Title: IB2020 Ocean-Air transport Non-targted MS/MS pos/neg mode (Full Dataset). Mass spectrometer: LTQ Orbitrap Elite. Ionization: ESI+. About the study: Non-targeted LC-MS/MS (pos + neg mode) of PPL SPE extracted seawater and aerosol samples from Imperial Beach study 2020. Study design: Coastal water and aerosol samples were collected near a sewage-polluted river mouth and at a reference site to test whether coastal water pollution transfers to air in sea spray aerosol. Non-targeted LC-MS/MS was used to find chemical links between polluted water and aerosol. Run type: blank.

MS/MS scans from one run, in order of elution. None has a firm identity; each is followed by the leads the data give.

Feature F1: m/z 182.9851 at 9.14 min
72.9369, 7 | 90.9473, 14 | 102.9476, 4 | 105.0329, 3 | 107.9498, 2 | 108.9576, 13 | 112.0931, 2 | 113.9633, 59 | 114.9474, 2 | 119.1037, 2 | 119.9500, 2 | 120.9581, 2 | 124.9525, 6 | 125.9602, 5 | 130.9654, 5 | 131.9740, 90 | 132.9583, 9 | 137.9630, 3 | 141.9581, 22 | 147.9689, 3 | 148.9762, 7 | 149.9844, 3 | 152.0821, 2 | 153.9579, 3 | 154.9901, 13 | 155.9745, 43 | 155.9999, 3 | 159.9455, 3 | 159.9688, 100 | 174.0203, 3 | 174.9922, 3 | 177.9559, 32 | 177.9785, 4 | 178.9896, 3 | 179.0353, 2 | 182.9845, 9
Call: Likely inorganic or metal-containing ion.

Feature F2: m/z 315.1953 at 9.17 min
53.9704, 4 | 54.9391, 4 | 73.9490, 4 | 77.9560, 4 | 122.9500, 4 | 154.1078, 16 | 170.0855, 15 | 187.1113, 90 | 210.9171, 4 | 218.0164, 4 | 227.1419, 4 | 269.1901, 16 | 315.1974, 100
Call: Composition C20H27O3+; not identified further. This scan alone may not settle the call.
Candidates for C20H26O3 [M+H]+, with the chance of each: 4-Oxoretinoic acid, CC(C=CC1=C(C)C(=O)CCC1(C)C)=CC=CC(C)=CC(=O)O 41%; something else 59%
Peaks: 187.1113 C13H15O+; 227.1419 C16H19O+; 269.1901 C19H25O+; 315.1974 C20H27O3+ (precursor)

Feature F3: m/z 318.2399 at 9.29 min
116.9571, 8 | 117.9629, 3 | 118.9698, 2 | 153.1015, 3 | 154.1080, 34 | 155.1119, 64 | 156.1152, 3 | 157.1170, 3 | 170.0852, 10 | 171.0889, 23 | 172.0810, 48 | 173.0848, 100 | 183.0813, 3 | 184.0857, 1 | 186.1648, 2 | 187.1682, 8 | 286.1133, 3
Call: Composition C18H33NNaO2+; not identified further. This ion alone may not settle the call.

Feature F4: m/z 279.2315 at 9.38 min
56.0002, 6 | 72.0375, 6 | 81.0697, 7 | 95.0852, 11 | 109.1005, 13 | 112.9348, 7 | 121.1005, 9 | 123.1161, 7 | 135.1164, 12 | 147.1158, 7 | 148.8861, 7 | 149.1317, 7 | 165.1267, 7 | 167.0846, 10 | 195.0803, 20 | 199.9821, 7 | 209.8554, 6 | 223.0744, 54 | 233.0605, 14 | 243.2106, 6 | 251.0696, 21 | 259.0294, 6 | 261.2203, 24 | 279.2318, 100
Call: Composition C18H31O2+; not identified further. This scan alone may not settle the call.

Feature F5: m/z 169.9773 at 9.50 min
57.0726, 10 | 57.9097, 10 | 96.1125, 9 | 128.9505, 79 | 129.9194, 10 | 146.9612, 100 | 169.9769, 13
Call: Likely inorganic or metal-containing ion. This scan alone may not settle the call.

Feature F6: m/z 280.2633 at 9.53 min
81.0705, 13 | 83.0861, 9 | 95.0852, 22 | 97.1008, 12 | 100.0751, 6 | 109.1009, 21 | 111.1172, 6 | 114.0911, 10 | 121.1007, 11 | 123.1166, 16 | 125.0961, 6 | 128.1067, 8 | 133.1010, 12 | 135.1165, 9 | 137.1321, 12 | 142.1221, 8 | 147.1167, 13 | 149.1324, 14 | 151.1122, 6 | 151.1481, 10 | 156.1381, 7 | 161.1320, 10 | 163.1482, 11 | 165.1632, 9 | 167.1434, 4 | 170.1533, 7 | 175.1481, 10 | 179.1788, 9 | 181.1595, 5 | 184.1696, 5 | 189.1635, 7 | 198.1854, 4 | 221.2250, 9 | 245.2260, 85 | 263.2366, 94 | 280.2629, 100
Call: Likely the lipid FA 18:2 amide (C18H33NO, [M+H]+).
Peaks: 81.0705 C6H9+; 83.0861 C6H11+; 95.0852 C7H11+; 97.1008 C7H13+; 100.0751 C5H10NO+; 109.1009 C8H13+; 111.1172 C8H15+; 114.0911 C6H12NO+; 121.1007 C9H13+; 123.1166 C9H15+; 125.0961 C8H13O+; 128.1067 C7H14NO+; 133.1010 C10H13+; 135.1165 C10H15+; 137.1321 C10H17+; 142.1221 C8H16NO+; 147.1167 C11H15+; 149.1324 C11H17+; 151.1122 C10H15O+; 151.1481 C11H19+; 156.1381 C9H18NO+; 163.1482 C12H19+; 165.1632 C12H21+; 167.1434 C11H19O+; 170.1533 C10H20NO+; 179.1788 C13H23+; 181.1595 C12H21O+; 184.1696 C11H22NO+; 198.1854 C12H24NO+; 221.2250 C16H29+; 245.2260 C18H29+; 263.2366 C18H31O+; 280.2629 C18H34NO+ (precursor)

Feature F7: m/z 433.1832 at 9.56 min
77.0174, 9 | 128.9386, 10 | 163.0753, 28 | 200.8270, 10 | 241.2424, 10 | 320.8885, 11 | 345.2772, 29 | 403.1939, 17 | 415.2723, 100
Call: Ion formula probably C21H30NaO8+. This scan alone may not settle the call.

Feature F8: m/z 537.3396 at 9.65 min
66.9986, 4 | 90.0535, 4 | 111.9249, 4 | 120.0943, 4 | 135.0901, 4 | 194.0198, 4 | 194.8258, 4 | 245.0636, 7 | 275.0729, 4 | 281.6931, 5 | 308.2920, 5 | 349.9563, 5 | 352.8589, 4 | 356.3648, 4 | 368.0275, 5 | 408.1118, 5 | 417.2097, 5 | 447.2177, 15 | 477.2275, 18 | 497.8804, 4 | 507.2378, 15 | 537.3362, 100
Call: Composition C28H50NaO8+; not identified further. This ion alone may not settle the call.

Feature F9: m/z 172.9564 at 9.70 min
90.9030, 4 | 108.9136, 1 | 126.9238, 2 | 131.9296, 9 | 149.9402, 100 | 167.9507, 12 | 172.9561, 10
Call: Likely inorganic or metal-containing ion.

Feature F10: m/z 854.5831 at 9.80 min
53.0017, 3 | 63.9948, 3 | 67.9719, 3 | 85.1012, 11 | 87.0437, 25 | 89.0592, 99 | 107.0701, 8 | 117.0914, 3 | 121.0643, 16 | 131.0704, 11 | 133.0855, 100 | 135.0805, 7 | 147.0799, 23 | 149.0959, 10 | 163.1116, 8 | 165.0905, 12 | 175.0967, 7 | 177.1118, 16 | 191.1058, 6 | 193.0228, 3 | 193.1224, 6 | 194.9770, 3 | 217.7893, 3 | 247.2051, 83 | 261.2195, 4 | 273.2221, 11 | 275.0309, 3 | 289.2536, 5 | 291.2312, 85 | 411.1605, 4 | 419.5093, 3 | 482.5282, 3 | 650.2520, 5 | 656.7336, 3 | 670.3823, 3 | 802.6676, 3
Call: [M+NH4]+ of C43H80O15; a weak lead is CCCCCCCCCc1ccc(OCCOCCOCCOCCOCCOCCOCCOCCOCCOCCOCCOCCOCCOCCO)cc1 or something close to it.
Candidates for C43H80O15 [M+NH4]+, with the chance of each: CCCCCCCCCc1ccc(OCCOCCOCCOCCOCCOCCOCCOCCOCCOCCOCCOCCOCCOCCO)cc1 41%; CCCCCCC(C)(C)c1ccc(OCCOCCOCCOCCOCCOCCOCCOCCOCCOCCOCCOCCOCCOCCO)cc1 19%; something else 40%
Peaks: 85.1012 C6H13+; 87.0437 C4H7O2+; 89.0592 C4H9O2+; 107.0701 C4H11O3+; 121.0643 C8H9O+; 131.0704 C6H11O3+; 133.0855 C6H13O3+; 135.0805 C9H11O+; 147.0799 C10H11O+; 149.0959 C10H13O+; 163.1116 C11H15O+; 165.0905 C10H13O2+; 175.0967 C8H15O4+; 177.1118 C8H17O4+; 191.1058 C12H15O2+; 193.1224 C12H17O2+; 247.2051 C17H27O+; 273.2221 C19H29O+; 289.2536 C20H33O+; 291.2312 C19H31O2+

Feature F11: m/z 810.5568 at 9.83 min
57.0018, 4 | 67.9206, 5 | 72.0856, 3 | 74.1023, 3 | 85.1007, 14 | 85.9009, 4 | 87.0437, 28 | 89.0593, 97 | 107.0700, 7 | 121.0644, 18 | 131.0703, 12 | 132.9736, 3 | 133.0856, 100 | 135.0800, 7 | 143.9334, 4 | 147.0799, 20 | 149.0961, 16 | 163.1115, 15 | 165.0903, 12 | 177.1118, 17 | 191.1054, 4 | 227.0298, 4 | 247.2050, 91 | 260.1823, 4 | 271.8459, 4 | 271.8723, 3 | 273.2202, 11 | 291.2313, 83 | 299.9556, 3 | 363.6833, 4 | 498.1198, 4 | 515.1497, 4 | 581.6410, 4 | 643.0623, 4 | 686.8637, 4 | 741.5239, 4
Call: [M+NH4]+ of C41H76O14; a weak lead is CCCCCCCCCc1ccc(OCCOCCOCCOCCOCCOCCOCCOCCOCCOCCOCCOCCOCCO)cc1 or something close to it.
Candidates for C41H76O14 [M+NH4]+, with the chance of each: CCCCCCCCCc1ccc(OCCOCCOCCOCCOCCOCCOCCOCCOCCOCCOCCOCCOCCO)cc1 23%; CCCCCCC(C)(C)c1ccc(OCCOCCOCCOCCOCCOCCOCCOCCOCCOCCOCCOCCOCCO)cc1 5%; CCC(C)CCC(CC)c1ccc(OCCOCCOCCOCCOCCOCCOCCOCCOCCOCCOCCOCCOCCO)cc1 5%; CCCCCC(C)(CC)c1ccc(OCCOCCOCCOCCOCCOCCOCCOCCOCCOCCOCCOCCOCCO)cc1 3%; something else 64%
Peaks: 85.1007 C6H13+; 87.0437 C4H7O2+; 89.0593 C4H9O2+; 107.0700 C4H11O3+; 121.0644 C8H9O+; 131.0703 C6H11O3+; 133.0856 C6H13O3+; 135.0800 C9H11O+; 147.0799 C10H11O+; 149.0961 C10H13O+; 163.1115 C11H15O+; 165.0903 C10H13O2+; 177.1118 C8H17O4+; 191.1054 C12H15O2+; 247.2050 C17H27O+; 273.2202 C19H29O+; 291.2313 C19H31O2+

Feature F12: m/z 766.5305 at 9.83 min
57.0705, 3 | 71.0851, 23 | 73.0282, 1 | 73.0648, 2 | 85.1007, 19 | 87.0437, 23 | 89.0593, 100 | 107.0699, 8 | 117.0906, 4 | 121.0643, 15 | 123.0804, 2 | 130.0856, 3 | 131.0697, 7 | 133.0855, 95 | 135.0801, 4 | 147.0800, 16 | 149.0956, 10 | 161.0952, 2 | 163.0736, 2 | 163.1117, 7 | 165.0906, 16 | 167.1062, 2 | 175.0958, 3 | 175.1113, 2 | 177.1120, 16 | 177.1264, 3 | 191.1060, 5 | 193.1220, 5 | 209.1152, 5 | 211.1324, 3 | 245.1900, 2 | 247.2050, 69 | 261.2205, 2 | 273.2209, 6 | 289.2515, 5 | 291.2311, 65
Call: [M+NH4]+ of C39H72O13; a weak lead is CCCCCCCCCc1ccc(OCCOCCOCCOCCOCCOCCOCCOCCOCCOCCOCCOCCO)cc1 or something close to it.
Candidates for C39H72O13 [M+NH4]+, with the chance of each: CCCCCCCCCc1ccc(OCCOCCOCCOCCOCCOCCOCCOCCOCCOCCOCCOCCO)cc1 33%; CCCCCCC(C)(C)c1ccc(OCCOCCOCCOCCOCCOCCOCCOCCOCCOCCOCCOCCO)cc1 4%; something else 63%
Peaks: 71.0851 C5H11+; 85.1007 C6H13+; 87.0437 C4H7O2+; 89.0593 C4H9O2+; 107.0699 C4H11O3+; 121.0643 C8H9O+; 131.0697 C6H11O3+; 133.0855 C6H13O3+; 147.0800 C10H11O+; 149.0956 C10H13O+; 163.1117 C11H15O+; 165.0906 C10H13O2+; 177.1120 C8H17O4+; 191.1060 C12H15O2+; 193.1220 C12H17O2+; 209.1152 C12H17O3+; 247.2050 C17H27O+; 273.2209 C19H29O+; 289.2515 C20H33O+; 291.2311 C19H31O2+

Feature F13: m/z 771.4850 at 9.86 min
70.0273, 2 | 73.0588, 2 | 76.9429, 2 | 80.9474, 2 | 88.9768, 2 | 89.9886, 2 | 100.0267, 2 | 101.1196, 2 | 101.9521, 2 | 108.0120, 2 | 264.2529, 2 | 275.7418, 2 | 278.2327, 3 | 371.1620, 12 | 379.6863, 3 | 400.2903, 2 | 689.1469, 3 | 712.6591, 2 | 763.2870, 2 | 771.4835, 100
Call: Composition C39H72NaO13+; not identified further. This ion alone may not settle the call.

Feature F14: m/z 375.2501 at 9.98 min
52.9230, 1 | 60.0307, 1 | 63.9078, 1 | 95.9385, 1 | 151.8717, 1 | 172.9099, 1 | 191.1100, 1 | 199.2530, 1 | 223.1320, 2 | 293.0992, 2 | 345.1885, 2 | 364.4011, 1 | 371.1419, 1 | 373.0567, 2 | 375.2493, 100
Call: Ion formula probably C21H36NaO4+. This scan alone may not settle the call.

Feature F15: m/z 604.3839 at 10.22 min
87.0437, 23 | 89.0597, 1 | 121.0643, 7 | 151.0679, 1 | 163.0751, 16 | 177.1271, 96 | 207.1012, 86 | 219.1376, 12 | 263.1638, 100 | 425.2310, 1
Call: Likely Cc1cc(CCC(=O)OCCOCCOCCOC(=O)CCc2cc(C)c(O)c(C(C)(C)C)c2)cc(C(C)(C)C)c1O (C34H50O8, [M+NH4]+).
Candidates for C34H50O8 [M+NH4]+, with the chance of each: Cc1cc(CCC(=O)OCCOCCOCCOC(=O)CCc2cc(C)c(O)c(C(C)(C)C)c2)cc(C(C)(C)C)c1O 85%; something else 15%
Peaks: 87.0437 C4H7O2+; 121.0643 C8H9O+; 163.0751 C10H11O2+; 177.1271 C12H17O+ (piece *Cc1cc(C)c(O)c(C(C)(C)C)c1); 207.1012 C12H15O3+; 219.1376 C14H19O2+ (piece *C(=O)CCc1cc(C)c(O)c(C(C)(C)C)c1); 263.1638 C16H23O3+ (piece *CCOC(=O)CCc1cc(C)c(O)c(C(C)(C)C)c1)

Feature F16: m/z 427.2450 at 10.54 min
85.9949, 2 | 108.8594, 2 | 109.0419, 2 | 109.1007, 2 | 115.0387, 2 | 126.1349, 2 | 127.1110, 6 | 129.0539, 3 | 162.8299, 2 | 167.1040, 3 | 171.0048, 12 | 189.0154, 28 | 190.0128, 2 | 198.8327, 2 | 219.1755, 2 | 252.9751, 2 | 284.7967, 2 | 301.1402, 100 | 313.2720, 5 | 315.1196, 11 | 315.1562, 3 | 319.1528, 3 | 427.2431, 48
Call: Likely formula C24H36O5 ([M+Na]+, ion C24H36NaO5+).
Candidates for C24H36O5 [M+Na]+, with the chance of each: 2-O-octanoyl 1-O-octyl benzene-1,2-dicarboxylate, CCCCCCCCOC(=O)c1ccccc1C(=O)OC(=O)CCCCCCC 11%; CCCCC(CC)COC(=O)c1ccccc1C(=O)OCC(CC)CCC(C)=O (in silico) 6%; something else 83%
Peaks: 127.1110 C8H15O+; 189.0154 C8H6NaO4+; 301.1402 C16H22NaO4+; 315.1196 C16H20NaO5+; 427.2431 C24H36NaO5+ (precursor)
